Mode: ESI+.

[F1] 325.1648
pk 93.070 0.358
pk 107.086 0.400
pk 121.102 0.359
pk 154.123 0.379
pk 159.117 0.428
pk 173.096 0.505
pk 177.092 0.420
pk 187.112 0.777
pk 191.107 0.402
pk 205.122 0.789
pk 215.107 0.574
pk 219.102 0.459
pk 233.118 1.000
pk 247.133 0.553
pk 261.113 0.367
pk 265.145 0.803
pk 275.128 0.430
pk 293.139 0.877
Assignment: Likely formula C17H24O6 ([M+H]+, ion C17H25O6+). Eluted at 283 s.
Assigned peaks: 293.139 C16H21O5+ (CH4O lost); 275.128 C16H19O4+ (CH6O2 lost); 265.145 C15H21O4+ (C2H4O2 lost); 261.113 C15H17O4+ (C2H8O2 lost); 247.133 C15H19O3+ (C2H6O3 lost); 233.118 C14H17O3+ (C3H8O3 lost); 219.102 C13H15O3+; 215.107 C14H15O2+; 205.122 C13H17O2+; 191.107 C12H15O2+; 187.112 C13H15O+; 177.092 C11H13O2+; 173.096 C12H13O+; 159.117 C12H15+; 121.102 C9H13+; 107.086 C8H11+; 93.070 C7H9+

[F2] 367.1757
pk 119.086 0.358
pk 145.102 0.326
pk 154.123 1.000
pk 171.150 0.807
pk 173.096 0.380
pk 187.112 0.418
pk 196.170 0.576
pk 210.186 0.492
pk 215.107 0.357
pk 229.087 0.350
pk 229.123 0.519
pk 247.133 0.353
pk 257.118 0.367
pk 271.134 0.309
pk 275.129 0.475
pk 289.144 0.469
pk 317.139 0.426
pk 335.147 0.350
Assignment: Likely formula C19H26O7 ([M+H]+, ion C19H27O7+). Eluted at 267 s.
Assigned peaks: 317.139 C18H21O5+ (CH6O2 lost); 289.144 C17H21O4+ (C2H6O3 lost); 275.129 C16H19O4+ (C3H8O3 lost); 271.134 C17H19O3+ (C2H8O4 lost); 257.118 C16H17O3+; 247.133 C15H19O3+; 229.123 C15H17O2+; 215.107 C14H15O2+; 187.112 C13H15O+; 173.096 C12H13O+; 145.102 C11H13+; 119.086 C9H11+

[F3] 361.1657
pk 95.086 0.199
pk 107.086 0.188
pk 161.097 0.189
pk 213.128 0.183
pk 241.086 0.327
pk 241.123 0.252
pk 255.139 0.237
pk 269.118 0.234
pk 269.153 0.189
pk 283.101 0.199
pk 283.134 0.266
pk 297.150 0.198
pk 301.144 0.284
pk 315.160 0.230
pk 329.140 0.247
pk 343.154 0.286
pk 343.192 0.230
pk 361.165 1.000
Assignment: Likely formula C20H24O6 ([M+H]+, ion C20H25O6+). Eluted at 258 s.
Assigned peaks: 361.165 precursor; 343.154 C20H23O5+ (H2O lost); 329.140 C19H21O5+ (CH4O lost); 315.160 C19H23O4+ (CH2O2 lost); 301.144 C18H21O4+ (C2H4O2 lost); 297.150 C19H21O3+ (CH2O2 + H2O lost); 283.134 C18H19O3+ (C2H6O3 lost); 269.153 C18H21O2+ (C2H4O4 lost); 269.118 C17H17O3+ (C3H8O3 lost); 255.139 C17H19O2+; 241.123 C16H17O2+; 241.086 C15H13O3+; 213.128 C15H17O+; 161.097 C11H13O+; 107.086 C8H11+; 95.086 C7H11+

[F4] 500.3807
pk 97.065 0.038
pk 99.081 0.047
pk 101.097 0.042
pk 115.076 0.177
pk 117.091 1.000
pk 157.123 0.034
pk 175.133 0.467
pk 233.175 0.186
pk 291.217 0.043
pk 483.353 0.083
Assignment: Tentatively PPG (8), CC(O)COC(C)COC(C)COC(C)COC(C)COC(C)COC(C)COC(C)CO (C24H50O9, [M+NH4]+). Class: Organooxygen compounds. Eluted at 270 s.
Possible structures for C24H50O9 [M+NH4]+ (probability): 0.65 PPG (8), CC(O)COC(C)COC(C)COC(C)COC(C)COC(C)COC(C)COC(C)CO; 0.05 OCCCOCCCOCCCOCCCOCCCOCCCOCCCOCCCO; 0.04 CC(O)COC(C)COC(C)COC(C)COCC(C)OCC(C)OCC(C)OCC(C)O; 0.26 not listed
Assigned peaks: 483.353 C24H51O9+ (NH3 lost); 233.175 C12H25O4+; 175.133 C9H19O3+; 117.091 C6H13O2+; 115.076 C6H11O2+; 101.097 C6H13O+; 99.081 C6H11O+

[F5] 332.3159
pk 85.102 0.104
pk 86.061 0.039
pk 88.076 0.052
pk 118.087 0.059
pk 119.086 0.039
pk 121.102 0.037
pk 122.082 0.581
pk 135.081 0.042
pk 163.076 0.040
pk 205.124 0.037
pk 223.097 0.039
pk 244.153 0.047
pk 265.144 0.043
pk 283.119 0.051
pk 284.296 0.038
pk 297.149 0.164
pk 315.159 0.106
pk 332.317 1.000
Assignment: Best ion formula, uncertain: C19H42NO3+. A better scan would help confirm this. Eluted at 286 s.
Assigned peaks: 332.317 precursor; 284.296 C18H38NO+ (CH4O2 lost); 122.082 C4H12NO3+; 121.102 C9H13+; 119.086 C9H11+; 118.087 C5H12NO2+; 88.076 C4H10NO+; 86.061 C4H8NO+; 85.102 C6H13+

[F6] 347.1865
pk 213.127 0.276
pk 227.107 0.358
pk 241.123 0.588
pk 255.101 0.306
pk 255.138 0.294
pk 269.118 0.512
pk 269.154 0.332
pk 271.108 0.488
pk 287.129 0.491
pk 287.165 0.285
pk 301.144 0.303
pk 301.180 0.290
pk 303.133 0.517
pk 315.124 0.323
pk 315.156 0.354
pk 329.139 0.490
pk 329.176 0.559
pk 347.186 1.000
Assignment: Likely formula C20H26O5 ([M+H]+, ion C20H27O5+). Eluted at 266 s.
Assigned peaks: 347.186 precursor; 329.176 C20H25O4+ (H2O lost); 301.180 C19H25O3+ (CH2O2 lost); 301.144 C18H21O4+ (C2H6O lost); 287.165 C18H23O3+ (C2H4O2 lost); 287.129 C17H19O4+ (C3H8O lost); 269.154 C18H21O2+ (C2H6O3 lost); 269.118 C17H17O3+ (C3H10O2 lost); 255.138 C17H19O2+ (C3H8O3 lost); 241.123 C16H17O2+; 227.107 C15H15O2+; 213.127 C15H17O+

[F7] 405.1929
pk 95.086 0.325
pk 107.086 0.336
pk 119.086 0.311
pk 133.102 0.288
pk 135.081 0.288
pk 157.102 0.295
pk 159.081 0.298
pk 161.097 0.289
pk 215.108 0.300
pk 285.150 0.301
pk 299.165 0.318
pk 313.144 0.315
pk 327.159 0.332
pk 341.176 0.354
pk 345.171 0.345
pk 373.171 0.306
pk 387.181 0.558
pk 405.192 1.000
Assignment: Best ion formula, uncertain: C22H29O7+. Eluted at 260 s.
Possible structures for C22H28O7 [M+H]+ (probability): 0.14 COC(=O)C1CC(OC)C(=O)C2C1(C)CCC1C(=O)OC(c3ccoc3)CC12C; 0.86 not listed
Assigned peaks: 405.192 precursor; 387.181 C22H27O6+ (H2O lost); 345.171 C20H25O5+ (C2H4O2 lost); 341.176 C21H25O4+ (CH2O2 + H2O lost); 327.159 C20H23O4+ (C2H6O3 lost); 313.144 C19H21O4+ (C3H8O3 lost); 299.165 C19H23O3+; 285.150 C18H21O3+; 215.108 C14H15O2+; 161.097 C11H13O+; 159.081 C11H11O+; 157.102 C12H13+; 135.081 C9H11O+; 133.102 C10H13+; 119.086 C9H11+; 107.086 C8H11+; 95.086 C7H11+

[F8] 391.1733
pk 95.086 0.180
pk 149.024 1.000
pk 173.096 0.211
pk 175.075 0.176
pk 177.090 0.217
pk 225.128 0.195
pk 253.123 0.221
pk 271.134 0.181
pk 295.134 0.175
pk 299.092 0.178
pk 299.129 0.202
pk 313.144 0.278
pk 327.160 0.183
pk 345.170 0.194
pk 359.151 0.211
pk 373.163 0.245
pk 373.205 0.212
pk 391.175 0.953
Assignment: Likely formula C21H26O7 ([M+H]+, ion C21H27O7+). A better scan would help confirm this. Eluted at 260 s.
Assigned peaks: 391.175 precursor; 359.151 C20H23O6+ (CH4O lost); 345.170 C20H25O5+ (CH2O2 lost); 327.160 C20H23O4+ (CH2O2 + H2O lost); 313.144 C19H21O4+ (C2H6O3 lost); 299.129 C18H19O4+ (C3H8O3 lost); 295.134 C19H19O3+ (C2H8O4 lost); 271.134 C17H19O3+; 253.123 C17H17O2+; 225.128 C16H17O+; 175.075 C11H11O2+; 173.096 C12H13O+; 149.024 C8H5O3+; 95.086 C7H11+

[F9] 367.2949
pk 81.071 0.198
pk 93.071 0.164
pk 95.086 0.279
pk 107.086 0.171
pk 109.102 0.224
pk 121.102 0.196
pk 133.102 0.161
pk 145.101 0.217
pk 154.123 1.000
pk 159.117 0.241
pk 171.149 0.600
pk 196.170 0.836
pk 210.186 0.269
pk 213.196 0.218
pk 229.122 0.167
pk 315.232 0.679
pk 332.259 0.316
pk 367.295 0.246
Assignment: Neutral losses: H2O + NH3 to 332.259. Ranked ion formulas (unconfirmed): C21H39N2O3+ (score 0.90, explains 88%). Top candidate: [M+H]+ of C21H38N2O3. If C21H39N2O3+: fragment formulas: 332.259 C21H34NO2+, 213.196 C12H25N2O+, 210.186 C13H24NO+, 196.170 C12H22NO+, 171.149 C9H19N2O+, 159.117 C12H15+, 154.123 C9H16NO+, 145.101 C11H13+, 133.102 C10H13+, 121.102 C9H13+, 109.102 C8H13+, 107.086 C8H11+, 95.086 C7H11+, 93.071 C7H9+, 81.071 C6H9+. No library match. Eluted at 287 s.

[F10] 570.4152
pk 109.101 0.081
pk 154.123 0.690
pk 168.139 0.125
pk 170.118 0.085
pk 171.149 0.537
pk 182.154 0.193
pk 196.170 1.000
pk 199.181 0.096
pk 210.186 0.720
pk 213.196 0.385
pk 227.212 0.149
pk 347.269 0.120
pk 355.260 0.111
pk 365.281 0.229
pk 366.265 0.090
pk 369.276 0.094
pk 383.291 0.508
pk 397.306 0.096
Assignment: Best ion formula, uncertain: C30H56N3O7+. A better scan would help confirm this. Eluted at 268 s.
Assigned peaks: 397.306 C22H41N2O4+; 383.291 C21H39N2O4+; 369.276 C20H37N2O4+; 366.265 C21H36NO4+; 365.281 C21H37N2O3+; 355.260 C19H35N2O4+; 347.269 C21H35N2O2+; 227.212 C13H27N2O+; 213.196 C12H25N2O+; 210.186 C13H24NO+; 199.181 C11H23N2O+; 196.170 C12H22NO+; 182.154 C11H20NO+; 171.149 C9H19N2O+; 170.118 C9H16NO2+; 168.139 C10H18NO+; 154.123 C9H16NO+; 109.101 C8H13+

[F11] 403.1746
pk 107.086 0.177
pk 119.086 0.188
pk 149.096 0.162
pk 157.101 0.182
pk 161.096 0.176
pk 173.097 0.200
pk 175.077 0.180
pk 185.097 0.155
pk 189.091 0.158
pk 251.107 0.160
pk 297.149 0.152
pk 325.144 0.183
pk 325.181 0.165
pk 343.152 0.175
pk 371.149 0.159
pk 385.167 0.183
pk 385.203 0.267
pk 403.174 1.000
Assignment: Best ion formula, uncertain: C22H27O7+. Eluted at 267 s.
Assigned peaks: 403.174 precursor; 385.167 C22H25O6+ (H2O lost); 371.149 C21H23O6+ (CH4O lost); 325.181 C21H25O3+ (CH2O4 lost); 325.144 C20H21O4+ (C2H6O3 lost); 297.149 C19H21O3+; 251.107 C17H15O2+; 189.091 C12H13O2+; 185.097 C13H13O+; 175.077 C11H11O2+; 173.097 C12H13O+; 161.096 C11H13O+; 157.101 C12H13+; 149.096 C10H13O+; 119.086 C9H11+; 107.086 C8H11+

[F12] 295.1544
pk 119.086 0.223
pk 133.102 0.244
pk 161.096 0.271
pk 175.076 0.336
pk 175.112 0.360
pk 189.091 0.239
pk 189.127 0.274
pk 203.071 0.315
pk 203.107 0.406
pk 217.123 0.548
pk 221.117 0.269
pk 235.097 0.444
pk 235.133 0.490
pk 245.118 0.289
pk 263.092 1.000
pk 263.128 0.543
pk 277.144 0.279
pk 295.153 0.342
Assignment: Likely formula C16H22O5 ([M+H]+, ion C16H23O5+). Eluted at 274 s.
Assigned peaks: 295.153 precursor; 277.144 C16H21O4+ (H2O lost); 263.128 C15H19O4+ (CH4O lost); 245.118 C15H17O3+ (CH6O2 lost); 235.133 C14H19O3+ (C2H4O2 lost); 235.097 C13H15O4+ (C3H8O lost); 221.117 C13H17O3+ (C3H6O2 lost); 217.123 C14H17O2+ (C2H6O3 lost); 203.107 C13H15O2+ (C3H8O3 lost); 189.127 C13H17O+; 189.091 C12H13O2+; 175.112 C12H15O+; 175.076 C11H11O2+; 161.096 C11H13O+; 133.102 C10H13+; 119.086 C9H11+

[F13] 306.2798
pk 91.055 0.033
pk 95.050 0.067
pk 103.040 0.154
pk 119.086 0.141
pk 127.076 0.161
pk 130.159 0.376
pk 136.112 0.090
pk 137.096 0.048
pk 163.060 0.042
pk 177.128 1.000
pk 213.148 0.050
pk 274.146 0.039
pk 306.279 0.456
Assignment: Likely formula C20H35NO ([M+H]+, ion C20H36NO+). Class: Benzene and substituted derivatives. Eluted at 284 s.
Possible structures for C20H35NO [M+H]+ (probability): 0.34 2-tert-butyl-6-[(dibutylamino)methyl]-4-methylphenol, CCCCN(CCCC)Cc1cc(C)cc(C(C)(C)C)c1O; 0.04 2-tert-butyl-4-[(dibutylamino)methyl]-6-methylphenol, CCCCN(CCCC)Cc1cc(C)c(O)c(C(C)(C)C)c1; 0.62 not listed
Assigned peaks: 306.279 precursor; 177.128 C12H17O+; 137.096 C9H13O+; 136.112 C9H14N+; 130.159 C8H20N+; 119.086 C9H11+; 95.050 C6H7O+

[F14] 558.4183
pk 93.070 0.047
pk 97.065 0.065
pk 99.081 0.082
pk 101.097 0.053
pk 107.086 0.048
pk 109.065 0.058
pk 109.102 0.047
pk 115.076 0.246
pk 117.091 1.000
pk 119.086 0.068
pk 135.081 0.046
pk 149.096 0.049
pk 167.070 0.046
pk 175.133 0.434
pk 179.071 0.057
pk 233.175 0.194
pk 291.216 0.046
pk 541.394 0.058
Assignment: Tentatively PPG (9), CC(O)COC(C)COC(C)COC(C)COC(C)COC(C)COC(C)COC(C)COC(C)CO (C27H56O10, [M+NH4]+). Class: Organooxygen compounds. Eluted at 288 s.
Possible structures for C27H56O10 [M+NH4]+ (probability): 0.53 PPG (9), CC(O)COC(C)COC(C)COC(C)COC(C)COC(C)COC(C)COC(C)COC(C)CO; 0.47 not listed
Assigned peaks: 541.394 C27H57O10+ (NH3 lost); 291.216 C15H31O5+; 233.175 C12H25O4+; 179.071 C10H11O3+; 175.133 C9H19O3+; 167.070 C9H11O3+; 149.096 C10H13O+; 135.081 C9H11O+; 119.086 C9H11+; 117.091 C6H13O2+; 115.076 C6H11O2+; 109.102 C8H13+; 109.065 C7H9O+; 107.086 C8H11+; 101.097 C6H13O+; 99.081 C6H11O+; 97.065 C6H9O+; 93.070 C7H9+

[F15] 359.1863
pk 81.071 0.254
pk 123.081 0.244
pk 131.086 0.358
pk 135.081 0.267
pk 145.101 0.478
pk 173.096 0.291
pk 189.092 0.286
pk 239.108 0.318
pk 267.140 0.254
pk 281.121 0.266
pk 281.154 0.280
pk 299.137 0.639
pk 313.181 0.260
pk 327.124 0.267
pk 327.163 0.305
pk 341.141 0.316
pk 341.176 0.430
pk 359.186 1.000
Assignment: Composition C21H27O5+; not identified further. Eluted at 274 s.
Assigned peaks: 359.186 precursor; 341.176 C21H25O4+ (H2O lost); 313.181 C20H25O3+ (CH2O2 lost); 281.154 C19H21O2+ (C2H6O3 lost); 267.140 C18H19O2+ (C3H8O3 lost); 239.108 C16H15O2+; 189.092 C12H13O2+; 173.096 C12H13O+; 145.101 C11H13+; 135.081 C9H11O+; 131.086 C10H11+; 123.081 C8H11O+; 81.071 C6H9+

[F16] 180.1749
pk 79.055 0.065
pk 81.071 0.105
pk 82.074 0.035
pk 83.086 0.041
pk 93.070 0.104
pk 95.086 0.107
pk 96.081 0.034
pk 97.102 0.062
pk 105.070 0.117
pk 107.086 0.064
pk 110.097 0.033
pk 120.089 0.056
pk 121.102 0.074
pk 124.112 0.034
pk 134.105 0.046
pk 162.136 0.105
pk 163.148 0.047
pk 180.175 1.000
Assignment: Composition C12H22N+; not identified further. Possibly formed in the source. Eluted at 262 s.
Assigned peaks: 180.175 precursor; 163.148 C12H19+ (NH3 lost); 124.112 C8H14N+ (C4H8 lost); 121.102 C9H13+ (C3H9N lost); 110.097 C7H12N+ (C5H10 lost); 107.086 C8H11+ (C4H11N lost); 97.102 C7H13+ (C5H9N lost); 96.081 C6H10N+ (C6H12 lost); 95.086 C7H11+ (C5H11N lost); 93.070 C7H9+ (C5H13N lost); 83.086 C6H11+ (C6H11N lost); 81.071 C6H9+ (C6H13N lost); 79.055 C6H7+

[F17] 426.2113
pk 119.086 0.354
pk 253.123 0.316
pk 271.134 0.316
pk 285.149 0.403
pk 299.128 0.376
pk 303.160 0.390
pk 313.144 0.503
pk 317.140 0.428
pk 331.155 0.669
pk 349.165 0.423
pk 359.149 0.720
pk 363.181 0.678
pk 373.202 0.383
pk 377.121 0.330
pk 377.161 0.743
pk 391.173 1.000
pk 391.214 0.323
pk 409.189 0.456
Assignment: Likely formula C21H28O8 ([M+NH4]+, ion C21H32NO8+). Eluted at 272 s.
Assigned peaks: 409.189 C21H29O8+ (NH3 lost); 377.161 C20H25O7+ (CH7NO lost); 363.181 C20H27O6+ (CH5NO2 lost); 359.149 C20H23O6+ (CH9NO2 lost); 349.165 C19H25O6+ (C2H7NO2 lost); 331.155 C19H23O5+ (C2H9NO3 lost); 317.140 C18H21O5+; 313.144 C19H21O4+; 303.160 C18H23O4+; 299.128 C18H19O4+; 285.149 C18H21O3+; 119.086 C9H11+

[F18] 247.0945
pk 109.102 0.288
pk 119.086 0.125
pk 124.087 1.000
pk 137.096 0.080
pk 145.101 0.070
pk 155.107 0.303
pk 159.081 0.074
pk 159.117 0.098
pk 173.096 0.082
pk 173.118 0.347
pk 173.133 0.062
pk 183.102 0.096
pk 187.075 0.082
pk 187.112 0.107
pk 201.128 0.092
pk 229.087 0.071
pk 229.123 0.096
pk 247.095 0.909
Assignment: Likely formula C12H16O4 ([M+Na]+, ion C12H16NaO4+). Eluted at 273 s.
Assigned peaks: 247.095 precursor; 187.075 C12H11O2+ (H5NaO2 lost); 183.102 C10H15O3+ (C2HNaO lost); 173.096 C12H13O+ (H3NaO3 lost); 159.081 C11H11O+ (CH5NaO3 lost); 155.107 C9H15O2+ (C3HNaO2 lost); 145.101 C11H13+; 137.096 C9H13O+; 119.086 C9H11+; 109.102 C8H13+

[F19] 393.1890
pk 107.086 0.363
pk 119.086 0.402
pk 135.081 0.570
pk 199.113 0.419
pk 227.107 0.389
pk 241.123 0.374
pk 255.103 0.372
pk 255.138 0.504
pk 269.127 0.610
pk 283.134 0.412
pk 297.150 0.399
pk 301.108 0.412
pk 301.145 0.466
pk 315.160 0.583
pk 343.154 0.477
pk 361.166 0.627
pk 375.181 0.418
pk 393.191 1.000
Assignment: Likely formula C21H28O7 ([M+H]+, ion C21H29O7+). Eluted at 275 s.
Assigned peaks: 393.191 precursor; 375.181 C21H27O6+ (H2O lost); 361.166 C20H25O6+ (CH4O lost); 343.154 C20H23O5+ (CH6O2 lost); 315.160 C19H23O4+ (C2H6O3 lost); 301.145 C18H21O4+ (C3H8O3 lost); 297.150 C19H21O3+ (C2H8O4 lost); 283.134 C18H19O3+; 255.138 C17H19O2+; 241.123 C16H17O2+; 227.107 C15H15O2+; 199.113 C14H15O+; 135.081 C9H11O+; 119.086 C9H11+; 107.086 C8H11+

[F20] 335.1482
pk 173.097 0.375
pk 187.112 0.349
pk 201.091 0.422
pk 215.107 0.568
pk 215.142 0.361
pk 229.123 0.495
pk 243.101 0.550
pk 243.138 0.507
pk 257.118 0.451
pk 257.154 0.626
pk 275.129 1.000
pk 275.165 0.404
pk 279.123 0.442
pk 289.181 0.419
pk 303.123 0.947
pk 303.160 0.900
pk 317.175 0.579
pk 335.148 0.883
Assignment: Reads as metal adduct ion. Eluted at 289 s.

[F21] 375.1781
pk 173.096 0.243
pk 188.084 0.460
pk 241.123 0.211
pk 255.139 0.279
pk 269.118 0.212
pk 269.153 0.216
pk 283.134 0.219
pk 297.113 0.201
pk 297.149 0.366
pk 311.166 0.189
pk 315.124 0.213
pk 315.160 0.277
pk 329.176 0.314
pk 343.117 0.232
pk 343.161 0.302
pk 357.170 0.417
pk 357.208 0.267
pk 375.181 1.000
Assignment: Best ion formula, uncertain: C21H27O6+. A better scan would help confirm this. Eluted at 265 s.
Assigned peaks: 375.181 precursor; 357.170 C21H25O5+ (H2O lost); 329.176 C20H25O4+ (CH2O2 lost); 315.160 C19H23O4+ (C2H4O2 lost); 315.124 C18H19O5+ (C3H8O lost); 311.166 C20H23O3+ (CH2O2 + H2O lost); 297.149 C19H21O3+ (C2H6O3 lost); 297.113 C18H17O4+ (C3H10O2 lost); 283.134 C18H19O3+ (C3H8O3 lost); 269.153 C18H21O2+; 269.118 C17H17O3+; 255.139 C17H19O2+; 241.123 C16H17O2+; 188.084 C12H12O2+•; 173.096 C12H13O+

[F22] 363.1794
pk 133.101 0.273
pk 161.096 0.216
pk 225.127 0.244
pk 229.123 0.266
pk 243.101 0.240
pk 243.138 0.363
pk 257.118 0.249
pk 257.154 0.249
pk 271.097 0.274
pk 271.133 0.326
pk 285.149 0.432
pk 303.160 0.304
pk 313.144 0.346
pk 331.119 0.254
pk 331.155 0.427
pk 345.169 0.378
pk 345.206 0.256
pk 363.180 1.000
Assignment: Likely formula C20H26O6 ([M+H]+, ion C20H27O6+). Eluted at 284 s.
Assigned peaks: 363.180 precursor; 345.169 C20H25O5+ (H2O lost); 331.155 C19H23O5+ (CH4O lost); 313.144 C19H21O4+ (CH6O2 lost); 303.160 C18H23O4+ (C2H4O2 lost); 285.149 C18H21O3+ (C2H6O3 lost); 271.133 C17H19O3+ (C3H8O3 lost); 257.154 C17H21O2+; 257.118 C16H17O3+; 243.138 C16H19O2+; 229.123 C15H17O2+; 225.127 C16H17O+; 161.096 C11H13O+; 133.101 C10H13+

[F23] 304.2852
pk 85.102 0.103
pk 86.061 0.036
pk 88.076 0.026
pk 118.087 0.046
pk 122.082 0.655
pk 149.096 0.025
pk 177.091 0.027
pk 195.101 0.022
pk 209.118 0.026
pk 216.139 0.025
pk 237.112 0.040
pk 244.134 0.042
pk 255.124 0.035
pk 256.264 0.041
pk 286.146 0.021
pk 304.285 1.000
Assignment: Likely formula C17H37NO3 ([M+H]+, ion C17H38NO3+). Eluted at 264 s.
Possible structures for C17H37NO3 [M+H]+ (probability): 0.46 N,N-bis(2-hydroxyethyl)tridecan-1-amine oxide, CCCCCCCCCCCCC[N+]([O-])(CCO)CCO; 0.54 not listed
Assigned peaks: 304.285 precursor; 256.264 C16H34NO+ (CH4O2 lost); 122.082 C4H12NO3+; 118.087 C5H12NO2+; 86.061 C4H8NO+; 85.102 C6H13+

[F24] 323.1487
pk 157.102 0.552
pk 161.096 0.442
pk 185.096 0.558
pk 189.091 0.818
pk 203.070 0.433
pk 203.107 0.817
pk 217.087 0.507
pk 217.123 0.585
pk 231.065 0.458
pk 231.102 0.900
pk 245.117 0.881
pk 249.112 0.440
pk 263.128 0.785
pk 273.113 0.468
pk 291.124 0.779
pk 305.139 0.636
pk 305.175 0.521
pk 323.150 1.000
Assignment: Likely formula C17H22O6 ([M+H]+, ion C17H23O6+). Eluted at 257 s.
Assigned peaks: 323.150 precursor; 305.139 C17H21O5+ (H2O lost); 291.124 C16H19O5+ (CH4O lost); 273.113 C16H17O4+ (CH6O2 lost); 263.128 C15H19O4+ (C2H4O2 lost); 249.112 C14H17O4+ (C3H6O2 lost); 245.117 C15H17O3+ (C2H6O3 lost); 231.102 C14H15O3+ (C3H8O3 lost); 217.123 C14H17O2+; 217.087 C13H13O3+; 203.107 C13H15O2+; 203.070 C12H11O3+; 189.091 C12H13O2+; 185.096 C13H13O+; 161.096 C11H13O+; 157.102 C12H13+

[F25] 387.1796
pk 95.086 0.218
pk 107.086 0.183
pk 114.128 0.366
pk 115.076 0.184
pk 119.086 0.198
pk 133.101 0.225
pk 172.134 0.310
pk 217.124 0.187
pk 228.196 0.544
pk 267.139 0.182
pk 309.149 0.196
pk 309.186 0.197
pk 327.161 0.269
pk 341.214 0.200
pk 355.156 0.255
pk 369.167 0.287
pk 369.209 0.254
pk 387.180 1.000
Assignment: Likely formula C20H28O6 ([M+Na]+, ion C20H28NaO6+). A better scan would help confirm this. Eluted at 287 s.
Assigned peaks: 387.180 precursor; 369.167 C20H26NaO5+ (H2O lost); 327.161 C20H23O4+ (H5NaO2 lost); 309.186 C19H26NaO2+ (CH2O4 lost); 267.139 C18H19O2+; 217.124 C14H17O2+; 133.101 C10H13+; 119.086 C9H11+; 115.076 C6H11O2+; 107.086 C8H11+; 95.086 C7H11+

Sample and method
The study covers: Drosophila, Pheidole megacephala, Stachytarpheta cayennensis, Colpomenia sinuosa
Mass spectrometer: Q Exactive
Sample metadata: latitude and longitude as deposited: 21.63 N, 158.04 W; method: C18 reverse phase, positive mode, Q Exactive; material: seawater dissolved organic matter; extract: methanol (100%)
Data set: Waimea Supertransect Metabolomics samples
